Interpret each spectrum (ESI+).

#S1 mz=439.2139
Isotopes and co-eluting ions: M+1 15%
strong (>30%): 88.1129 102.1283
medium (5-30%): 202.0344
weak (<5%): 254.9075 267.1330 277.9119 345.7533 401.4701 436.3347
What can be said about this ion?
By mass alone: 102.1283 C6H16N+, 88.1129 C5H14N+. RT 22.1 min. CE 25.

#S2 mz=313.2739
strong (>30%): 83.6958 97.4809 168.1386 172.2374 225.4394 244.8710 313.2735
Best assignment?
Composition C19H37O3+; not identified further. This scan alone may not settle the call. Some main peaks are unassigned, so the spectrum may be mixed. The spectrum may be mixed. RT 22.0 min. CE 25.

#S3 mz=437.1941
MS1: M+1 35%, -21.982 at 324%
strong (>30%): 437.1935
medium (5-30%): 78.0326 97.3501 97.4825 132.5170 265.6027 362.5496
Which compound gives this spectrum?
Best ion formula, uncertain: C24H30NaO6+. This ion alone may not settle the call. RT 21.9 min. CE 25.

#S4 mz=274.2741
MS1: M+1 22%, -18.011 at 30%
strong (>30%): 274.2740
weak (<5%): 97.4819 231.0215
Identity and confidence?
Best ion formula, uncertain: C16H36NO2+. This scan alone may not settle the call. RT 21.9 min. CE 25.

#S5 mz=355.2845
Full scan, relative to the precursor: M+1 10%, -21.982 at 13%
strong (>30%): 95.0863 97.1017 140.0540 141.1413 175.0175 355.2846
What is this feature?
Composition C21H39O4+; not identified further. This scan alone may not settle the call. RT 22.1 min. CE 25.

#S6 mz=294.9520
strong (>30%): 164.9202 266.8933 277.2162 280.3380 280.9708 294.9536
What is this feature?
Reads as inorganic or metal-containing ion. The spectrum may be mixed. RT 22.1 min. CE 25.

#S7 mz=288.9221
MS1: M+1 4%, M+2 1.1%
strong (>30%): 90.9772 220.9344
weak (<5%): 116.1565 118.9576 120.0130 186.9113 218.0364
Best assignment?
Reads as inorganic or metal-containing ion. RT 22.0 min. CE 25.

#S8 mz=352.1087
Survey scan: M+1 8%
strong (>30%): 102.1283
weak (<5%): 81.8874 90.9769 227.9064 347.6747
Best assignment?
By mass alone: 102.1283 C6H16N+. Tentative formulas, best first: C9H22NO13+, score 0.49. RT 22.1 min. CE 25.

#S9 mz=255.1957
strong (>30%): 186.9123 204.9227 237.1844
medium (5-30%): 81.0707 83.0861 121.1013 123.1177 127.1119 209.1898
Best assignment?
Best ion formula, uncertain: C15H27O3+. This ion alone may not settle the call. Some main peaks are unassigned, so the spectrum may be mixed. The spectrum may be mixed. RT 22.0 min. CE 25.

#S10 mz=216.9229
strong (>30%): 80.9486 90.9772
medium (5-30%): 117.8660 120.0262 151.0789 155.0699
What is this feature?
Reads as salt cluster ion (C2H2O4ClNa4+). The spectrum may be mixed. RT 21.9 min. CE 25.

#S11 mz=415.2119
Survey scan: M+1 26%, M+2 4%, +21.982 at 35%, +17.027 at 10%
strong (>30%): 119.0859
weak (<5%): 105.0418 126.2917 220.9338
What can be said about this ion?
Best ion formula, uncertain: C24H31O6+. RT 22.0 min. CE 25.
Assigned peaks: 119.0859: C9H11+
Chance of each structure for C24H30O6 [M+H]+: Dimethyldibenzylidene sorbitol, Cc1ccc(C2OC3COC(c4ccc(C)c(C)c4)OC3C(C(O)CO)O2)cc1C (0.28); CCc1ccc(C2OC3COC(c4ccc(CC)cc4)OC3C(C(O)CO)O2)cc1 (0.06); none of these (0.66)

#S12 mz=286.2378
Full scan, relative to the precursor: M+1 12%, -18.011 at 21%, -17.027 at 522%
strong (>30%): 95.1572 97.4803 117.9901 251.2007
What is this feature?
Composition C16H32NO3+; not identified further. This scan alone may not settle the call. RT 21.9 min. CE 25.

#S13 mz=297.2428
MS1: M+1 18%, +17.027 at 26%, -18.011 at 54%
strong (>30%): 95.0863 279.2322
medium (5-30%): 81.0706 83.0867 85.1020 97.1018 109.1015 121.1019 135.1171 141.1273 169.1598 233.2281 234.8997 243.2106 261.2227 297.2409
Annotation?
Composition C18H33O3+; not identified further. RT 22.0 min. CE 25.
Assigned peaks: 81.0706: C6H9+; 83.0867: C6H11+; 85.1020: C6H13+; 95.0863: C7H11+; 97.1018: C7H13+; 109.1015: C8H13+ loss of C10H20O3; 121.1019: C9H13+ loss of C9H20O3; 135.1171: C10H15+ loss of C8H18O3; 141.1273: C9H17O+ loss of C9H16O2; 169.1598: C11H21O+ loss of C7H12O2; 233.2281: C17H29+ loss of CH2O2 + H2O; 261.2227: C18H29O+ loss of 2 H2O; 297.2409: C18H33O3+ (precursor)

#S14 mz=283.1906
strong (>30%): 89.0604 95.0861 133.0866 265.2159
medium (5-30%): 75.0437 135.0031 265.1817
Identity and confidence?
Best ion formula, uncertain: C16H27O4+. This scan alone may not settle the call. The spectrum may be mixed. RT 21.9 min. CE 25.
Assigned peaks: 75.0437: C3H7O2+; 95.0861: C7H11+ loss of C9H16O4; 265.1817: C16H25O3+ loss of H2O

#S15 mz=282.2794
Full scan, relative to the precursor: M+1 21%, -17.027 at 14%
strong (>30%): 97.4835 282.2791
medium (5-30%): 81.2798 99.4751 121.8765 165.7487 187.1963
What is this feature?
Best ion formula, uncertain: C18H36NO+. This scan alone may not settle the call. Some main peaks are unassigned, so the spectrum may be mixed. RT 22.0 min. CE 25.

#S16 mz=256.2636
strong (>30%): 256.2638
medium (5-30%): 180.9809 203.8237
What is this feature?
Best ion formula, uncertain: C16H34NO+. This ion alone may not settle the call. The spectrum may be mixed. RT 22.0 min. CE 25.

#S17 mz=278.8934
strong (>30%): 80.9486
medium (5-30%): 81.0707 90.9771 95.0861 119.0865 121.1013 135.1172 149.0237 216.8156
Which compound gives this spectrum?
Reads as inorganic or metal-containing ion. This scan alone may not settle the call. The spectrum may be mixed. RT 22.1 min. CE 25.

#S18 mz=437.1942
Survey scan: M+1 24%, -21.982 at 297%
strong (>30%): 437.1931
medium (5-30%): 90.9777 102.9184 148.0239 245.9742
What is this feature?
Best ion formula, uncertain: C24H30NaO6+. This ion alone may not settle the call. RT 22.0 min. CE 25.

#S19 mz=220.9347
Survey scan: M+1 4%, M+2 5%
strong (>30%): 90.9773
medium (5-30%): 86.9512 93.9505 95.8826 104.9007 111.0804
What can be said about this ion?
Reads as inorganic or metal-containing ion. RT 22.0 min. CE 25.

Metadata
Mass spectrometer: Thermo Q Exactive Orbitrap
Sample metadata: run type: pooled QC; method: positive ion mode; material: Renal cancer cells (RCC4); chromatography: Reversed phase; ACQUITY UPLC CSH C18 (150 x 2.1mm,1.7um); sample source: Renal cancer cells (RCC4) Factor Value[Ion
Title: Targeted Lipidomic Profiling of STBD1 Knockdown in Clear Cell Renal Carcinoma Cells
